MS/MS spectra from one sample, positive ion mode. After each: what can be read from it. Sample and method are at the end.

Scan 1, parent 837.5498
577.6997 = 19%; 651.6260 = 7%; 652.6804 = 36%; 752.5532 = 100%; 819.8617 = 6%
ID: Best ion formula, uncertain: C46H79NO10P+. The selected precursor is its M+1 isotope peak. Retention 16.9 min.

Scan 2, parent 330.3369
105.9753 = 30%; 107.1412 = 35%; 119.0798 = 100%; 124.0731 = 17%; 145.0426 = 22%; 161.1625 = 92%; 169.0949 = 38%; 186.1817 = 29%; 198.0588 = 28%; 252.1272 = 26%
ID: Best ion formula, uncertain: C20H44NO2+. Some main peaks are unassigned, so the spectrum may be mixed. Retention 17.0 min.

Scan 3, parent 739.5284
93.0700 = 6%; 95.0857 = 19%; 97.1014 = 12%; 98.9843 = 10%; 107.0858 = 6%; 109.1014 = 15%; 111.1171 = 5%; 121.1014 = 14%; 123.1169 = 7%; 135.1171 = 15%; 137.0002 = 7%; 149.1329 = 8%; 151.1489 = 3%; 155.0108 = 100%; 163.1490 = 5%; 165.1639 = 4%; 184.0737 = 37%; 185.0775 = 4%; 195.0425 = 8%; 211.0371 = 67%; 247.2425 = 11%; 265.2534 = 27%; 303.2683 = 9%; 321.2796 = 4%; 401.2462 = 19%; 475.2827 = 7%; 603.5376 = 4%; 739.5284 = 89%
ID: Formula candidates: C42H76O8P+, score 0.71. Top candidate: [M+H]+ of C42H75O8P. Assuming C42H76O8P+: peaks explained: 603.5376 C39H71O4+, 475.2827 C24H44O7P+, 401.2462 C21H38O5P+, 303.2683 C21H35O+, 265.2534 C18H33O+, 247.2425 C18H31+, 211.0371 C6H12O6P+, 195.0425 C6H12O5P+, 163.1490 C12H19+, 155.0108 C3H8O5P+, 149.1329 C11H17+, 137.0002 C3H6O4P+, 135.1171 C10H15+, 123.1169 C9H15+, 121.1014 C9H13+, 111.1171 C8H15+, 109.1014 C8H13+, 107.0858 C8H11+, 98.9843 H4O4P+, 97.1014 C7H13+, 95.0857 C7H11+, 93.0700 C7H9+. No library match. Retention 16.6 min.

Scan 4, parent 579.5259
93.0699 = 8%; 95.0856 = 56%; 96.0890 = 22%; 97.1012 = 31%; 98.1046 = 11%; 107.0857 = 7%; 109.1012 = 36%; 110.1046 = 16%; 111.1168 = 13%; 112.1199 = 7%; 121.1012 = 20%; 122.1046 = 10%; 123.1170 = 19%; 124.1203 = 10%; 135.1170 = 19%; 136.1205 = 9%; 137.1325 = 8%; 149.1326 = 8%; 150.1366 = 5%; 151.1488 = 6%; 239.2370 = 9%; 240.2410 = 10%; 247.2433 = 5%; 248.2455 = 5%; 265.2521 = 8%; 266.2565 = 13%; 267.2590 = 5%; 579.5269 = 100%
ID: Small ions: 151.1488 C11H19+, 149.1326 C11H17+, 137.1325 C10H17+, 135.1170 C10H15+, 123.1170 C9H15+, 121.1012 C9H13+, 111.1168 C8H15+, 109.1012 C8H13+, 107.0857 C8H11+, 97.1012 C7H13+, 95.0856 C7H11+, 93.0699 C7H9+. No formula scored well. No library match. Retention 17.1 min.

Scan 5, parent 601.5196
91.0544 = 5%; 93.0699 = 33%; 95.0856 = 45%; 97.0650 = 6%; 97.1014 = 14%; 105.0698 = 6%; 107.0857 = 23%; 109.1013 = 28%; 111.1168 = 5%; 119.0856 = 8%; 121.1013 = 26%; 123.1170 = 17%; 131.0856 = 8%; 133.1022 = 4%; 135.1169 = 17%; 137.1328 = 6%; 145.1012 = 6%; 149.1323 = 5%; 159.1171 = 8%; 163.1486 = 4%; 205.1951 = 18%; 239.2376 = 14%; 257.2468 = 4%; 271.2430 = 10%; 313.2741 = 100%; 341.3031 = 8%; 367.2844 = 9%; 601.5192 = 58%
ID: Best ion formula, uncertain: C39H69O4+. Retention 16.7 min.
Annotated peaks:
91.0544 C7H7+
93.0699 C7H9+
95.0856 C7H11+
97.0650 C6H9O+
97.1014 C7H13+
105.0698 C8H9+
107.0857 C8H11+
109.1013 C8H13+
111.1168 C8H15+
119.0856 C9H11+
121.1013 C9H13+
123.1170 C9H15+
131.0856 C10H11+
133.1022 C10H13+
135.1169 C10H15+
137.1328 C10H17+
145.1012 C11H13+
149.1323 C11H17+
159.1171 C12H15+
163.1486 C12H19+
205.1951 C15H25+
239.2376 C16H31O+
271.2430 C20H31+
313.2741 C19H37O3+
367.2844 C22H39O4+
601.5192 precursor

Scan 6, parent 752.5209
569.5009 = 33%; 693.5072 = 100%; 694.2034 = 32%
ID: Likely formula C40H76NO8P ([M+Na]+, ion C40H76NNaO8P+). Likely class: Glycerophospholipids. This scan alone may not settle the call. Retention 16.6 min.

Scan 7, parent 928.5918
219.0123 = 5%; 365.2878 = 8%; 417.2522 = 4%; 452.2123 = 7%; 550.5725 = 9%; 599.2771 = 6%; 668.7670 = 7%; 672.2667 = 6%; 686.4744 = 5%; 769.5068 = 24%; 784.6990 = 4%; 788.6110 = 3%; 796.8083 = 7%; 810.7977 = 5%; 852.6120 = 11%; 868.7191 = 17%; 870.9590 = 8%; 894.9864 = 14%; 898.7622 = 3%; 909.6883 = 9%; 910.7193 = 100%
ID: Best ion formula, uncertain: C49H87NO13P+. Retention 16.9 min.

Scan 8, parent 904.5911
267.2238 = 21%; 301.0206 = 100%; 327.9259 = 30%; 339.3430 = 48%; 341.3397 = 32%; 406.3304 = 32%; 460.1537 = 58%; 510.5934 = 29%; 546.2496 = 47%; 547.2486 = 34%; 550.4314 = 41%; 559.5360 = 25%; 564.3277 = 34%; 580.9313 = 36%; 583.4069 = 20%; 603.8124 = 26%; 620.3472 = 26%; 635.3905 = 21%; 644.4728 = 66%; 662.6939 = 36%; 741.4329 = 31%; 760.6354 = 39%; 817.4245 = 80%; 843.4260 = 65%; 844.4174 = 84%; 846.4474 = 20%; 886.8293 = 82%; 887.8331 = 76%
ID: Best ion formula, uncertain: C47H87NO13P+. Retention 17.2 min.

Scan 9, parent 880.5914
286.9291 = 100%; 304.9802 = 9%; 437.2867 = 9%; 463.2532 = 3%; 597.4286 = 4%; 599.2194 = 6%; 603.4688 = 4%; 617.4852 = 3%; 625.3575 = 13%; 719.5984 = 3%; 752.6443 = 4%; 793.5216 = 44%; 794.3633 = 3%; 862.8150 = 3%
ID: Best ion formula, uncertain: C45H87NO13P+. This scan alone may not settle the call. Retention 17.1 min.

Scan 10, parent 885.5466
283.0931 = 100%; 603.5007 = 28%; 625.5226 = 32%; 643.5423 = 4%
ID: Likely formula C45H83O13P ([M+Na]+, ion C45H83NaO13P+). Retention 17.1 min.
Annotated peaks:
283.0931 C8H21NaO7P+
603.5007 C38H67O5+

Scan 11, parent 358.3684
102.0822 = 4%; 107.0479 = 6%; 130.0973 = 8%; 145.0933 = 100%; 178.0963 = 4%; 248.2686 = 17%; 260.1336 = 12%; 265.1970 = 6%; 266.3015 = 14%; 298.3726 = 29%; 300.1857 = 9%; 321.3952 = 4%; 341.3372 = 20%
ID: Best ion formula, uncertain: C22H48NO2+. Retention 16.6 min.

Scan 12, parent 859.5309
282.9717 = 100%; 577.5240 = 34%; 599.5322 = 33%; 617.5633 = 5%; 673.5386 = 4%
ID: Best ion formula, uncertain: C43H81NaO13P+. Retention 17.1 min.

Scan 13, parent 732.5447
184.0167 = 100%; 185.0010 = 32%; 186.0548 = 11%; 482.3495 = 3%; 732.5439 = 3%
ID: Formula candidates: C40H80NO6P2+, score 0.14. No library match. Retention 17.1 min.

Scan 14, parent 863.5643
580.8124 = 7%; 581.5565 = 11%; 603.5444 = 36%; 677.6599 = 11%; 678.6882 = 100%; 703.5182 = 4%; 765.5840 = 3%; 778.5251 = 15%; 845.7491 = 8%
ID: Best ion formula, uncertain: C45H84O13P+. This ion alone may not settle the call. Some main peaks are unassigned, so the spectrum may be mixed. Retention 17.2 min.

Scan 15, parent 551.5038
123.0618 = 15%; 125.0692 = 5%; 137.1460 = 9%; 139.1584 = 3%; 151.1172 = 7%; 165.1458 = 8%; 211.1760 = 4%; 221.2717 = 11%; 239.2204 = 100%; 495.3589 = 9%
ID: The ion is C35H67O4+. This scan alone may not settle the call. Some main peaks are unassigned, so the spectrum may be mixed. Retention 16.8 min.

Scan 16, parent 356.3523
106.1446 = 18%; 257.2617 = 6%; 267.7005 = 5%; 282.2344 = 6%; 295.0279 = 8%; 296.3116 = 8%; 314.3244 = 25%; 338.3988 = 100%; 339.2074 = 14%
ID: Best ion formula, uncertain: C22H46NO2+. Some main peaks are unassigned, so the spectrum may be mixed. Retention 17.2 min.

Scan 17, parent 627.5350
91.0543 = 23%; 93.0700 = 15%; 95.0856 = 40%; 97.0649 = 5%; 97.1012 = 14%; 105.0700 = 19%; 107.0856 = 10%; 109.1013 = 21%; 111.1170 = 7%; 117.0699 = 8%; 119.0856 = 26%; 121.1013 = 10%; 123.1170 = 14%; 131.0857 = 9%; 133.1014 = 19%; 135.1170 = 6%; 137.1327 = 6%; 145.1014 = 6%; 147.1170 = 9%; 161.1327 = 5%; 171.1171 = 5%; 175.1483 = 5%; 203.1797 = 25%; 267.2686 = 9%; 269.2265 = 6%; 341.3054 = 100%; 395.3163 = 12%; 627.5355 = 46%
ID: Best ion formula, uncertain: C41H71O4+. Retention 17.2 min.
Annotated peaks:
91.0543 C7H7+
93.0700 C7H9+
95.0856 C7H11+
97.0649 C6H9O+
97.1012 C7H13+
105.0700 C8H9+
107.0856 C8H11+
109.1013 C8H13+
111.1170 C8H15+
117.0699 C9H9+
119.0856 C9H11+
121.1013 C9H13+
123.1170 C9H15+
131.0857 C10H11+
133.1014 C10H13+
135.1170 C10H15+
137.1327 C10H17+
145.1014 C11H13+
147.1170 C11H15+
161.1327 C12H17+
171.1171 C13H15+
175.1483 C13H19+
203.1797 C15H23+
267.2686 C18H35O+
269.2265 C20H29+
341.3054 C21H41O3+
395.3163 C24H43O4+
627.5355 precursor

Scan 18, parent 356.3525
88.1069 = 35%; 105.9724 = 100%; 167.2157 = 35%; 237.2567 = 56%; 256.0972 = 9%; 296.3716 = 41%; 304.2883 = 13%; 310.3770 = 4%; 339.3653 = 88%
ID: Best ion formula, uncertain: C22H46NO2+. Some main peaks are unassigned, so the spectrum may be mixed. Retention 16.7 min.

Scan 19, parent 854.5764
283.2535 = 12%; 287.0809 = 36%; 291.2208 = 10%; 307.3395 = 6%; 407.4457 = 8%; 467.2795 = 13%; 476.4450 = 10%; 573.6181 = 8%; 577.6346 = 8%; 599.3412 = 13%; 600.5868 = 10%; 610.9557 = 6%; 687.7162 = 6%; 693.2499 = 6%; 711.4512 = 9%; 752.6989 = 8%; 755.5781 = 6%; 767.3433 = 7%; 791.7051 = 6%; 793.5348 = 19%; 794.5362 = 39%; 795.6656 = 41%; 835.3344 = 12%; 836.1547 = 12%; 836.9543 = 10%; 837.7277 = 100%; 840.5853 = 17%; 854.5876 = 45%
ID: Best ion formula, uncertain: C43H85NO13P+. This scan alone may not settle the call. Retention 16.9 min.

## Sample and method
Sample origin: Homo sapiens
Mass spectrometer: LTQ Orbitrap Velos
Preparation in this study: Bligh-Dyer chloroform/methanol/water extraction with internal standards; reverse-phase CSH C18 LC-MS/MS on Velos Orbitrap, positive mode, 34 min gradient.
Strain: HEK293T
Time: 48 h
Material: cells
Treatment: viral protein orf10 plasmid
Project: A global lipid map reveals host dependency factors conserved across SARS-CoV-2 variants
